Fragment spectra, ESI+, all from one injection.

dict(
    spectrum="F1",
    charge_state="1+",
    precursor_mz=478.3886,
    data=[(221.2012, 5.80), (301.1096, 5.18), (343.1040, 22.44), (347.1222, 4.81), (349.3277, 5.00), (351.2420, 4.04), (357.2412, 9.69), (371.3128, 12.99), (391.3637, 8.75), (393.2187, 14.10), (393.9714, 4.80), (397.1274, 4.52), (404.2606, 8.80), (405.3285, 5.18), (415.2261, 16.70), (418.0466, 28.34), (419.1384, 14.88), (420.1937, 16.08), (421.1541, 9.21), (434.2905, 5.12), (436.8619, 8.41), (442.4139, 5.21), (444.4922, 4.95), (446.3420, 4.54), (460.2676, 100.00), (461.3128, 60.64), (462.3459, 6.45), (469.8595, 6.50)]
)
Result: Tentative composition C29H52NO4+. A better scan would help confirm this. Some main peaks are unassigned, so the spectrum may be mixed. It comes off at 33.8 min.

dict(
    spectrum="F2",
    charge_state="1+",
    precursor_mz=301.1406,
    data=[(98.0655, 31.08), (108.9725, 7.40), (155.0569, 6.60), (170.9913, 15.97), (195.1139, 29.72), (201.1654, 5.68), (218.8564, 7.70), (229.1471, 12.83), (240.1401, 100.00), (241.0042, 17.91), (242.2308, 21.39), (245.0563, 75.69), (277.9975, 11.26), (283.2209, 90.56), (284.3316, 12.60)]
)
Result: Tentative composition C16H22NaO4+. A better scan would help confirm this. Some main peaks are unassigned, so the spectrum may be mixed. It comes off at 33.8 min.

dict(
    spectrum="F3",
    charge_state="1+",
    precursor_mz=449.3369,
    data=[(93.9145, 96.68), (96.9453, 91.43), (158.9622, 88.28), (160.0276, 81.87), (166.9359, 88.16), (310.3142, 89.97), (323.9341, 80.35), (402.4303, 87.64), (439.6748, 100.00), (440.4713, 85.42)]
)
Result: Tentative composition C26H45N2O4+. A better scan would help confirm this. It comes off at 33.9 min.

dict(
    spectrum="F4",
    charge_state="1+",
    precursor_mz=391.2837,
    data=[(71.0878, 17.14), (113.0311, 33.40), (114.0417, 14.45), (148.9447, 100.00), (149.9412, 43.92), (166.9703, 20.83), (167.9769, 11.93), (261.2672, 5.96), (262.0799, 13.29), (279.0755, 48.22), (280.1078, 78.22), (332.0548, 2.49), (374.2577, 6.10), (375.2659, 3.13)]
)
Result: Tentative composition C24H39O4+. A better scan would help confirm this. Some main peaks are unassigned, so the spectrum may be mixed. It comes off at 33.9 min.

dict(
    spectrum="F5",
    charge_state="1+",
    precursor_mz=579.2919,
    data=[(95.0853, 12.95, "C7H11+"), (97.1013, 6.59, "C7H13+"), (109.1012, 9.84, "C8H13+"), (117.9569, 2.43), (122.1126, 2.84), (123.1168, 6.48, "C9H15+"), (133.0840, 3.18), (137.1321, 3.57), (178.0881, 2.44), (211.0972, 2.90), (239.2369, 3.82), (301.1413, 100.00, "C16H22NaO4+"), (320.2475, 2.54), (344.9536, 2.31), (357.1471, 8.21, "C22H22NaO3+"), (358.1518, 5.34), (359.8036, 2.64), (385.1862, 3.82), (392.4262, 2.82), (430.7995, 3.01), (528.8915, 3.17), (579.2951, 4.58, "precursor")]
)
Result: Tentative composition C32H44NaO8+. It comes off at 33.9 min.

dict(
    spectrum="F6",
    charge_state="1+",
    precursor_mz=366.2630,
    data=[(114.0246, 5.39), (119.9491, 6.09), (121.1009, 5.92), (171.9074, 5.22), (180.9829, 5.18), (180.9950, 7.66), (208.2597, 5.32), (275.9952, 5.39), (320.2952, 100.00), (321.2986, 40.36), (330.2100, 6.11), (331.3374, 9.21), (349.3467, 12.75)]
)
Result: Tentative composition C21H36NO4+. A better scan would help confirm this. It comes off at 33.9 min.

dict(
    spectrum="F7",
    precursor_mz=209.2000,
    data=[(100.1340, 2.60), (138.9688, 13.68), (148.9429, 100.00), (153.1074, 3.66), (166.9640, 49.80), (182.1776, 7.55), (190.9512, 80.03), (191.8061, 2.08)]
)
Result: Likely siloxane background ion. A better scan would help confirm this. It comes off at 34.0 min.

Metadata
Sample origin: Homo sapiens
Mass spectrometer: LTQ Velos ETD
Method: LC-MS/MS lipidomics, positive mode
Clinical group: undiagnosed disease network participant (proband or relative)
Material: blood plasma
Title: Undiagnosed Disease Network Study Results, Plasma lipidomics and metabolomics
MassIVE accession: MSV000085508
